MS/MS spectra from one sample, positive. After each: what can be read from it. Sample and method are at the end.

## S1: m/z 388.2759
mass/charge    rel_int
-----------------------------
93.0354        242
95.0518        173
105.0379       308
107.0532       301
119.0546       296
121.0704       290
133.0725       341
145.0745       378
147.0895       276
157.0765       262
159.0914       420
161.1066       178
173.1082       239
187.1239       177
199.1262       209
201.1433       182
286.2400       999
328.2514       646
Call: By mass alone: 157.0765 C10H9N2+. It comes off at 6.9 min.

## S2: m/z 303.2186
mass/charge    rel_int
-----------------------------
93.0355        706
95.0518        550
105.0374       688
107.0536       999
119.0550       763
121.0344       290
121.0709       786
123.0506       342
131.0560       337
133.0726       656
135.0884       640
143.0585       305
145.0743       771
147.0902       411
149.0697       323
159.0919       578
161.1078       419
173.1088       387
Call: By mass alone: 161.1078 C10H13N2+. It comes off at 7.0 min.

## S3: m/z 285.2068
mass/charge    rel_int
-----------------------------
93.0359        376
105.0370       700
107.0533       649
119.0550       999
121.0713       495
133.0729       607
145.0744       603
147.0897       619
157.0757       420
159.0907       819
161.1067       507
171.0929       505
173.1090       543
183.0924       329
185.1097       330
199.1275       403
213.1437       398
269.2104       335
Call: By mass alone: 161.1067 C10H13N2+, 157.0757 C10H9N2+. It comes off at 7.1 min.

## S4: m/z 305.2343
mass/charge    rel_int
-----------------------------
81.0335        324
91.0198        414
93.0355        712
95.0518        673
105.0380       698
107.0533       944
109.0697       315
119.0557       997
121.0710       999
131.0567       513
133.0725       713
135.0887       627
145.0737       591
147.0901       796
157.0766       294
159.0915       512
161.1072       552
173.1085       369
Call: By mass alone: 161.1072 C10H13N2+, 81.0335 C5H5O+. It comes off at 7.2 min.

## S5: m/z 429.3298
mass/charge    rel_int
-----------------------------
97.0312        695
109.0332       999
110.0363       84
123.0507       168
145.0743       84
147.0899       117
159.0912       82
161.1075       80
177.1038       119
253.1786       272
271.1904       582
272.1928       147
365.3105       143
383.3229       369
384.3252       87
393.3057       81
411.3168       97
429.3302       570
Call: Losses from the precursor: CH2O2 to 383.3229. By mass alone: 161.1075 C10H13N2+. It comes off at 7.2 min.

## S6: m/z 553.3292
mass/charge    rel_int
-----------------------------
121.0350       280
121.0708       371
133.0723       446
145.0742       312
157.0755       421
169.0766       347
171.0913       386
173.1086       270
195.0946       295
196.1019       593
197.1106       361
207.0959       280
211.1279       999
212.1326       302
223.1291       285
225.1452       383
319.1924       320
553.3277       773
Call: By mass alone: 171.0913 C11H11N2+, 169.0766 C11H9N2+, 157.0755 C10H9N2+. It comes off at 7.2 min.

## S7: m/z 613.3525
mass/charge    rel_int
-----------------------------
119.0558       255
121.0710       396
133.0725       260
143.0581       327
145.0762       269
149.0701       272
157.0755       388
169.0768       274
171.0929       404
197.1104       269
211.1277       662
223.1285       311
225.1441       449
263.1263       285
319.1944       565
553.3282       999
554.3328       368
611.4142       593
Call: By mass alone: 157.0755 C10H9N2+, 145.0762 C9H9N2+. It comes off at 7.3 min.

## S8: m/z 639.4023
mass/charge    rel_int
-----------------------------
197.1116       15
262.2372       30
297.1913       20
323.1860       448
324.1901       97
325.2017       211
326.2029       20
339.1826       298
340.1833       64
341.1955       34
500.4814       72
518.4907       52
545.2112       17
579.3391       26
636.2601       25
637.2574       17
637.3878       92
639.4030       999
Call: Candidate ion formulas, none certain: C37H55N2O7+, score 0.75. Top candidate: [M+H]+ of C37H54N2O7. Assuming C37H55N2O7+: main product ions: 341.1955 C18H29O6+, 325.2017 C18H29O5+, 323.1860 C18H27O5+, 297.1913 C13H29O7+, 262.2372 C14H32NO3+. It comes off at 7.3 min.

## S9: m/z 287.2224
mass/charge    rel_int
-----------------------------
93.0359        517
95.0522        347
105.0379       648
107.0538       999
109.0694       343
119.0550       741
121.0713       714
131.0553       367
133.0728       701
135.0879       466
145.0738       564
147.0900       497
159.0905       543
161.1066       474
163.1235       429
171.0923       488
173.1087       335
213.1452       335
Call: By mass alone: 171.0923 C11H11N2+, 163.1235 C10H15N2+. It comes off at 7.3 min.

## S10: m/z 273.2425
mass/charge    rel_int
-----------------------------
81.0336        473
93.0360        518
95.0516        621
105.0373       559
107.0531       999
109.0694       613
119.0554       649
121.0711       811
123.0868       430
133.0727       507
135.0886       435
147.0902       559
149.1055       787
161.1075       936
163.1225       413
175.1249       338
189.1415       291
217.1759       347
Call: Unknown. It comes off at 7.4 min.

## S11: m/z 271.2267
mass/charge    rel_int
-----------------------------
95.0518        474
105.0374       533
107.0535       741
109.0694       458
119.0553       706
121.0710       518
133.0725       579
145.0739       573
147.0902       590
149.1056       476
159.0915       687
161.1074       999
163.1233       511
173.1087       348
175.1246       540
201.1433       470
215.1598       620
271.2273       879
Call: Unknown. It comes off at 7.5 min.

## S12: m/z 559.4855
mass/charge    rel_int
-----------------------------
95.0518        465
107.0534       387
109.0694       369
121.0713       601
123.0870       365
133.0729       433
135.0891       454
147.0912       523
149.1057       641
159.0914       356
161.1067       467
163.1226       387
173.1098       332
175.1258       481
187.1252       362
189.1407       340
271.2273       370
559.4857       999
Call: By mass alone: 163.1226 C10H15N2+, 161.1067 C10H13N2+. It comes off at 7.6 min.

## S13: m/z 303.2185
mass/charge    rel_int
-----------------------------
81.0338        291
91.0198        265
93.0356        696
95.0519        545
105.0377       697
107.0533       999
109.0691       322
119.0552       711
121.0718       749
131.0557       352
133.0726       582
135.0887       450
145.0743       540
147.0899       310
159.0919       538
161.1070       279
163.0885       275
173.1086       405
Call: By mass alone: 161.1070 C10H13N2+, 81.0338 C5H5O+. It comes off at 7.7 min.

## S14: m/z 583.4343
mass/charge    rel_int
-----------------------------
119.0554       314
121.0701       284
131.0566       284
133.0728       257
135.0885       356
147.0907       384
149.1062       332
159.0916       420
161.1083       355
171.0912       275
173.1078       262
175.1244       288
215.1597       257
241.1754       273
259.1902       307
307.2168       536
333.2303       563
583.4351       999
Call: By mass alone: 173.1078 C11H13N2+, 171.0912 C11H11N2+. It comes off at 7.8 min.

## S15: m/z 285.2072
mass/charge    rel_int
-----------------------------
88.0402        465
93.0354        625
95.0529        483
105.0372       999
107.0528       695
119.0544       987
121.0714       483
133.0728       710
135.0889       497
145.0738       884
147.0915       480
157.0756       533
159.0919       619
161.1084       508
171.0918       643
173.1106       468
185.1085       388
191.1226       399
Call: By mass alone: 171.0918 C11H11N2+, 157.0756 C10H9N2+. It comes off at 7.8 min.

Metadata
Source: Sarcophyton glaucum
Mass spectrometer: maXis
Latitude and longitude as deposited: 6.98 N, 134.22 E
Material: soft coral tissue, dried
Genotype: clade F
Extract: dichloromethane-methanol (1:1)
Method: C18 reverse phase, ESI positive, maXis
Dataset: Sarcophyton coral samples from Palau
Repository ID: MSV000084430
